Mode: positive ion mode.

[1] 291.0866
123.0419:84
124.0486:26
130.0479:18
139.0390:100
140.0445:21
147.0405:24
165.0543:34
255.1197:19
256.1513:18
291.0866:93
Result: Composition C15H15O6+; not identified further. RT 2.1 min.

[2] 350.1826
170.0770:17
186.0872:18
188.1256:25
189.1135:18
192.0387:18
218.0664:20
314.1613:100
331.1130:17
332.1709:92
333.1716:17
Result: Neutral losses: H2O to 332.1709, 2 H2O to 314.1613. No confident formula. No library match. RT 2.1 min.

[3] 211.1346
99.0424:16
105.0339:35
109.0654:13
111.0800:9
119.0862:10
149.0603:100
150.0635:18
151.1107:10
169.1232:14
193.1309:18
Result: C12H19O3+; most likely C12H18O3 as [M+H]+. No structure assigned. This scan alone may not settle the call. RT 2.2 min.
Peaks: 105.0339 = C7H5O+ | 109.0654 = C7H9O+ | 111.0800 = C7H11O+ | 119.0862 = C9H11+ (C3H8O3 lost) | 149.0603 = C9H9O2+ (C3H10O lost) | 151.1107 = C10H15O+ (C2H4O2 lost) | 169.1232 = C10H17O2+ (C2H2O lost)

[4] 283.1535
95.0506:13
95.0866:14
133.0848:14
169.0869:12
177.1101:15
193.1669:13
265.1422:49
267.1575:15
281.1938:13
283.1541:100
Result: Best ion formula, uncertain: C15H23O5+. This scan alone may not settle the call. RT 2.2 min.

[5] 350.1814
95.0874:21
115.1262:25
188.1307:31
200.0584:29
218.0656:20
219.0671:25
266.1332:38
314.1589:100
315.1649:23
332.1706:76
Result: Neutral losses: H2O to 332.1706, 2 H2O to 314.1589. No confident formula. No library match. RT 2.1 min.

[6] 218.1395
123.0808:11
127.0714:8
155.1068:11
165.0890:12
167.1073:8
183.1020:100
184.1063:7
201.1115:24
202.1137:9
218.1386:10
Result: Composition C10H20NO4+; not identified further. This scan alone may not settle the call. RT 2.0 min.
Peaks: 123.0808 = C8H11O+ (C2H9NO3 lost) | 155.1068 = C9H15O2+ (CH5NO2 lost) | 183.1020 = C10H15O3+ (H2O + NH3 lost) | 201.1115 = C10H17O4+ (NH3 lost) | 218.1386 = C10H20NO4+ precursor

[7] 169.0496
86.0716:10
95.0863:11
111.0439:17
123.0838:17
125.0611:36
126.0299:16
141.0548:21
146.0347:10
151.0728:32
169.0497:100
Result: Composition C8H9O4+; not identified further. RT 2.0 min.

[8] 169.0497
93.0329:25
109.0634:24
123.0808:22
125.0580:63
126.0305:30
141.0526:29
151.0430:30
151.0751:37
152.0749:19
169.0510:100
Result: C8H9O4+; most likely C8H8O4 as [M+H]+. No structure assigned. RT 2.0 min.

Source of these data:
Source: Homo sapiens
Acquired on: maXis
Preparation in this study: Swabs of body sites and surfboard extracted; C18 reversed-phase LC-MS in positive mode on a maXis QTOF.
Sample metadata: material: skin swab: Mouth; method: C18 reversed phase, positive mode, maXis
Dataset: Surferbiome Ireland
Accession: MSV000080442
